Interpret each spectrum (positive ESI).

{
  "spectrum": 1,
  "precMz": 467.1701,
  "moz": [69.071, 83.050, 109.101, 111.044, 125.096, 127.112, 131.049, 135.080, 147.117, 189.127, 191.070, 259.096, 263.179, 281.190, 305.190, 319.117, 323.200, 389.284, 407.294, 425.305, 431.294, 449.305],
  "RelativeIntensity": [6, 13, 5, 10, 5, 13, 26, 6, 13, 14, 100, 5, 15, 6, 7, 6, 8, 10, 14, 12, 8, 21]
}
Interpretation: C26H27O8+; most likely C26H26O8 as [M+H]+. No structure assigned. Confidence 0.73. Eluted at 6.7 min.
Peak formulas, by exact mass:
319.117 = C17H19O6+ (loss of C9H8O2)
305.190 = C22H25O+ (loss of C4H2O7)
263.179 = C20H23+
259.096 = C15H15O4+
191.070 = C11H11O3+
189.127 = C13H17O+
147.117 = C11H15+
135.080 = C9H11O+
127.112 = C8H15O+
125.096 = C8H13O+
111.044 = C6H7O2+
109.101 = C8H13+
83.050 = C5H7O+
69.071 = C5H9+
Possible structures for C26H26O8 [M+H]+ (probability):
COc1ccc(C=CC(=O)OC2COC3C(OC(=O)C=Cc4ccccc4)COC23)cc1OC (in silico): 14%
not listed: 86%

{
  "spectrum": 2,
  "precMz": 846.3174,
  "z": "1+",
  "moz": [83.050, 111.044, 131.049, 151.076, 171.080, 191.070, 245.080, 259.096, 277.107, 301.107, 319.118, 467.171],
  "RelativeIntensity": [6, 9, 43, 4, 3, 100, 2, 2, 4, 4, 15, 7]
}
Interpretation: Tentative composition C41H52NO18+. Confidence 0.51. Eluted at 6.7 min.
Peak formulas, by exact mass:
467.171 = C26H27O8+
319.118 = C17H19O6+
191.070 = C11H11O3+
111.044 = C6H7O2+
83.050 = C5H7O+

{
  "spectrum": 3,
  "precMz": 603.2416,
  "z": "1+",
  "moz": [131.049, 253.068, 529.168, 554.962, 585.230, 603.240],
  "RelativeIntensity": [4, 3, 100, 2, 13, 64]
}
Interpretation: Tentative composition C29H40NaO12+. This scan alone may not settle the call. Confidence 0.71. Eluted at 6.9 min.
Peak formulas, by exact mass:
603.240 = precursor
585.230 = C29H38NaO11+ (loss of H2O)
529.168 = C25H30NaO11+ (loss of C4H10O)

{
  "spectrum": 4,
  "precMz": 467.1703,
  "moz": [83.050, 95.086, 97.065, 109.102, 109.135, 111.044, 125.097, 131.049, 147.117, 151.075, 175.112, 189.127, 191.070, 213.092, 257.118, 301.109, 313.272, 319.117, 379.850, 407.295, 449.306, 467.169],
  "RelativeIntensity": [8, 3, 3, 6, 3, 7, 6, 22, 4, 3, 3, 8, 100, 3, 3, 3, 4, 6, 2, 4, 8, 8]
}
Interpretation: C26H27O8+; most likely C26H26O8 as [M+H]+. No structure assigned. Confidence 0.79. Eluted at 6.8 min.
Peak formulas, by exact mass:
467.169 = precursor
319.117 = C17H19O6+ (loss of C9H8O2)
191.070 = C11H11O3+
189.127 = C13H17O+
147.117 = C11H15+
125.097 = C8H13O+
111.044 = C6H7O2+
109.102 = C8H13+
83.050 = C5H7O+
Possible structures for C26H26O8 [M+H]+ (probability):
COc1ccc(C=CC(=O)OC2COC3C(OC(=O)C=Cc4ccccc4)COC23)cc1OC (in silico): 14%
not listed: 86%

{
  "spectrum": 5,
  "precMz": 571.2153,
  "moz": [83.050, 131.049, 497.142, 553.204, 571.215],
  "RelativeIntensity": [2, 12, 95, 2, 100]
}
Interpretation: Formula candidates: C25H35N2O13+, score 0.30. Eluted at 6.6 min.

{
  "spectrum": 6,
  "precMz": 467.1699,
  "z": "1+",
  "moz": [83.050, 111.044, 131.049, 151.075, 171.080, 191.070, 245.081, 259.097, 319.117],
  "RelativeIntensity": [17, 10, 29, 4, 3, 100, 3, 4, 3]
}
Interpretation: C26H27O8+; most likely C26H26O8 as [M+H]+. No structure assigned. Confidence 0.81. Eluted at 6.7 min.
Peak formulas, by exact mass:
259.097 = C15H15O4+
191.070 = C11H11O3+
111.044 = C6H7O2+
83.050 = C5H7O+
Possible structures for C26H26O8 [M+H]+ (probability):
COc1ccc(C=CC(=O)OC2COC3C(OC(=O)C=Cc4ccccc4)COC23)cc1OC (in silico): 14%
not listed: 86%

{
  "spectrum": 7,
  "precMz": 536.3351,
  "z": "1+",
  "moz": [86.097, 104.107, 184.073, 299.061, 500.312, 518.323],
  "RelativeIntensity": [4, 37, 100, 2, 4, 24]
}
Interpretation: A weak lead: LPC 18:2;O, C26H50NO8P, [M+H]+. Confidence 0.95. Eluted at 6.8 min.
Peak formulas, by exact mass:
518.323 = C26H49NO7P+ (loss of H2O)
184.073 = C5H15NO4P+
104.107 = C5H14NO+

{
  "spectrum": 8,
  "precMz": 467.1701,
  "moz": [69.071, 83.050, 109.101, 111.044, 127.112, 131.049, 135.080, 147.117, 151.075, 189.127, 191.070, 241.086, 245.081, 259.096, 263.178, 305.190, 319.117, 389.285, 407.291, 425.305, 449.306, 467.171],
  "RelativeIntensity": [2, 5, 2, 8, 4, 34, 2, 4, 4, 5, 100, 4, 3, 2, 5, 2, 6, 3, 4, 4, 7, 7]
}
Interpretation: C26H27O8+; most likely C26H26O8 as [M+H]+. No structure assigned. Confidence 0.78. Eluted at 6.8 min.
Peak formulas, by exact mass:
467.171 = precursor
319.117 = C17H19O6+ (loss of C9H8O2)
241.086 = C15H13O3+
191.070 = C11H11O3+
189.127 = C13H17O+
151.075 = C9H11O2+
147.117 = C11H15+
111.044 = C6H7O2+
83.050 = C5H7O+
Possible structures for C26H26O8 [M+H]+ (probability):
COc1ccc(C=CC(=O)OC2COC3C(OC(=O)C=Cc4ccccc4)COC23)cc1OC (in silico): 14%
not listed: 86%

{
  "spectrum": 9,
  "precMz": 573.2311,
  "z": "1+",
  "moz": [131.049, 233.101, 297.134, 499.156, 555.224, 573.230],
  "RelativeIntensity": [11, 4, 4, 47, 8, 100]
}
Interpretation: [M+H]+ of C32H30F2N4O4; best candidate, uncertain: Cc1c(-c2c(F)cc(C(N)=O)c3[nH]c4c(c23)CCC(C(C)(C)O)C4)cccc1-n1c(=O)c2cccc(F)c2n(C)c1=O. Confidence 0.68. Eluted at 6.9 min.
Peak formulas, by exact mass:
573.230 = precursor
555.224 = C32H29F2N4O3+ (loss of H2O)
499.156 = C28H21F2N4O3+ (loss of C4H10O)
297.134 = C16H17N4O2+
Possible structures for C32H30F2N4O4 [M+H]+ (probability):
Cc1c(-c2c(F)cc(C(N)=O)c3[nH]c4c(c23)CCC(C(C)(C)O)C4)cccc1-n1c(=O)c2cccc(F)c2n(C)c1=O: 68%
not listed: 32%

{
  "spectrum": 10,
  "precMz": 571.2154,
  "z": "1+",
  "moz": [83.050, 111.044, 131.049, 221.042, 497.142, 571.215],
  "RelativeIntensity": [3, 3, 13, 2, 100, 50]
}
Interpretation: Formula candidates: C28H36NaO11+, score 0.64. Top candidate: [M+Na]+ of C28H36O11. Eluted at 6.7 min.

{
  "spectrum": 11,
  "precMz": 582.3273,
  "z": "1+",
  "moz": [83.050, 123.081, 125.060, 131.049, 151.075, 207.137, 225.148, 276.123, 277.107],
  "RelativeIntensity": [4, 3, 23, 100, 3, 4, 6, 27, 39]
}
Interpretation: Tentative composition C30H48NO10+. Likely class: Prenol lipids. Confidence 0.80. Eluted at 6.6 min.
Peak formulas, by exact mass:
277.107 = C15H17O5+
276.123 = C15H18NO4+
225.148 = C13H21O3+
125.060 = C7H9O2+

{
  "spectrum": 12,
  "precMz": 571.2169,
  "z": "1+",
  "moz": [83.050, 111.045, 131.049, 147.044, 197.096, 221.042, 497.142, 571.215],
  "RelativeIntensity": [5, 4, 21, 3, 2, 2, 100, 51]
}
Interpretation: Formula candidates: C23H40O14P+, score 0.27. Eluted at 6.7 min.

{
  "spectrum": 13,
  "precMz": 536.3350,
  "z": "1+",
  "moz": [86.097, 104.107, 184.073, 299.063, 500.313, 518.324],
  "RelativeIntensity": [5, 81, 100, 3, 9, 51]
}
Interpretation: A weak lead: LPC 18:2;O, C26H50NO8P, [M+H]+. Confidence 0.95. Eluted at 6.9 min.
Peak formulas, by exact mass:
518.324 = C26H49NO7P+ (loss of H2O)
500.313 = C26H47NO6P+ (loss of 2 H2O)
184.073 = C5H15NO4P+
104.107 = C5H14NO+
86.097 = C5H12N+

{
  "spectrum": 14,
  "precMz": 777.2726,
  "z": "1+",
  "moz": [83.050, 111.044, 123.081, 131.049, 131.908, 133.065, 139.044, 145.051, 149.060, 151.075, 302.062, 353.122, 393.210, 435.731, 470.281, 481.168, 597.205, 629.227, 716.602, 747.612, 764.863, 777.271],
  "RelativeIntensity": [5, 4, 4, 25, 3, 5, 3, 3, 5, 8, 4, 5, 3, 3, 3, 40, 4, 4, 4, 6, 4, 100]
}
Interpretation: Low-mass fragments fit 111.044 C6H7O2+, 83.050 C5H7O+. Eluted at 6.9 min.

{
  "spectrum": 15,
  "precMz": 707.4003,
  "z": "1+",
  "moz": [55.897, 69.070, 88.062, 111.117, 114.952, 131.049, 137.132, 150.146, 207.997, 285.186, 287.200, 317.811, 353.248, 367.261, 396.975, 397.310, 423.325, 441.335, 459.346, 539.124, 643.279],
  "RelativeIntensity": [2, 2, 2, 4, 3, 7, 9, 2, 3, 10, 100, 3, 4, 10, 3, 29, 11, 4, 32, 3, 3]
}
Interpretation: Tentative composition C38H59O12+. Confidence 0.51. Eluted at 6.8 min.
Peak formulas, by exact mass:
459.346 = C29H47O4+
441.335 = C29H45O3+
423.325 = C29H43O2+
397.310 = C27H41O2+
287.200 = C19H27O2+
285.186 = C19H25O2+
137.132 = C10H17+
111.117 = C8H15+

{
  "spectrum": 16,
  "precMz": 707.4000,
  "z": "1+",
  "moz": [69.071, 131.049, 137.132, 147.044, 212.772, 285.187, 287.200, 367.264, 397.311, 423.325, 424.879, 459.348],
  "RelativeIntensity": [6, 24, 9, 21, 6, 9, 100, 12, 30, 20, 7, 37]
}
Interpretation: Tentative composition C38H59O12+. Confidence 0.51. Eluted at 6.9 min.
Peak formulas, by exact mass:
459.348 = C29H47O4+
423.325 = C29H43O2+
397.311 = C27H41O2+
367.264 = C25H35O2+
287.200 = C19H27O2+
147.044 = C9H7O2+
137.132 = C10H17+
69.071 = C5H9+

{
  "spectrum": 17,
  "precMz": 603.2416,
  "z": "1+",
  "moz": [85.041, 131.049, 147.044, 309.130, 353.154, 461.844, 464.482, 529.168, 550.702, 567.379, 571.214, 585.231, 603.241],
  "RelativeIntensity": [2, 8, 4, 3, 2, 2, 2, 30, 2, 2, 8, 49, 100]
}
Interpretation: Precursor loses H2O to 585.231. Formula candidates: C29H40NaO12+, score 0.67; C26H39N2O14+, score 0.20. Top candidate: [M+Na]+ of C29H40O12. If C29H40NaO12+: peaks explained: 585.231 C29H38NaO11+, 571.214 C28H36NaO11+, 529.168 C25H30NaO11+, 309.130 C23H17O+, 147.044 C9H7O2+. Eluted at 6.9 min.

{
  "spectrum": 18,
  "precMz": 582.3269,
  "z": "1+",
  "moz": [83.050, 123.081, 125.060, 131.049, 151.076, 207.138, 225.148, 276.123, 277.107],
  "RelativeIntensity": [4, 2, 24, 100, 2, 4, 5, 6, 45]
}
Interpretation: C30H48NO10+; most likely C30H44O10 as [M+NH4]+. No structure assigned. Likely class: Prenol lipids. Confidence 0.75. Eluted at 6.6 min.
Peak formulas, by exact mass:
277.107 = C15H17O5+
276.123 = C15H18NO4+
225.148 = C13H21O3+
207.138 = C13H19O2+
125.060 = C7H9O2+
83.050 = C5H7O+

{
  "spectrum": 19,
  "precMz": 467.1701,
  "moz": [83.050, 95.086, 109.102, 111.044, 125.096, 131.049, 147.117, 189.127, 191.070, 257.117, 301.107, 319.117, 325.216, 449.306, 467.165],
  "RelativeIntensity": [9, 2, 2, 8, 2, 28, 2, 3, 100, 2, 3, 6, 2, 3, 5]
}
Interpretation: C26H27O8+; most likely C26H26O8 as [M+H]+. No structure assigned. Confidence 0.80. Eluted at 6.8 min.
Peak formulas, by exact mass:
319.117 = C17H19O6+ (loss of C9H8O2)
191.070 = C11H11O3+
111.044 = C6H7O2+
83.050 = C5H7O+
Possible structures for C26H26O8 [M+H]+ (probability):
COc1ccc(C=CC(=O)OC2COC3C(OC(=O)C=Cc4ccccc4)COC23)cc1OC (in silico): 14%
not listed: 86%

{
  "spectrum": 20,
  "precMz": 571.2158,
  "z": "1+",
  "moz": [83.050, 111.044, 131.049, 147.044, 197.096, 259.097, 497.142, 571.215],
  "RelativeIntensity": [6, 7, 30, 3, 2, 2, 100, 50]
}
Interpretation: Low-mass fragments fit 83.050 C5H7O+. Formula candidates: C25H35N2O13+, score 0.14. Eluted at 6.7 min.

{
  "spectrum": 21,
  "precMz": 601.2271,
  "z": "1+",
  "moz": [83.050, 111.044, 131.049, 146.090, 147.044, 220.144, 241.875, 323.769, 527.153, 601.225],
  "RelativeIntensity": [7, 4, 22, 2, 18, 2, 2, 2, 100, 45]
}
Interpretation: C29H38NaO12+; most likely C29H38O12 as [M+Na]+. No structure assigned. Confidence 0.73. Eluted at 6.8 min.
Peak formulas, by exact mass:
601.225 = precursor
527.153 = C25H28NaO11+ (loss of C4H10O)
147.044 = C9H7O2+
111.044 = C6H7O2+
83.050 = C5H7O+

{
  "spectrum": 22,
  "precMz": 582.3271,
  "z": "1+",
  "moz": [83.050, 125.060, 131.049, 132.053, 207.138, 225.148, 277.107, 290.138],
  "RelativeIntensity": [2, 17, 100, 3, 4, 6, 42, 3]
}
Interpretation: C30H48NO10+; most likely C30H44O10 as [M+NH4]+. No structure assigned. Likely class: Prenol lipids. Confidence 0.75. Eluted at 6.7 min.
Peak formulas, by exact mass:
277.107 = C15H17O5+
225.148 = C13H21O3+
207.138 = C13H19O2+
125.060 = C7H9O2+

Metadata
Organism or sample type: Veronicastrum virginicum
Acquired on: Orbitrap Fusion
Setting: botanical garden, adult live plants
Material: flower
Project: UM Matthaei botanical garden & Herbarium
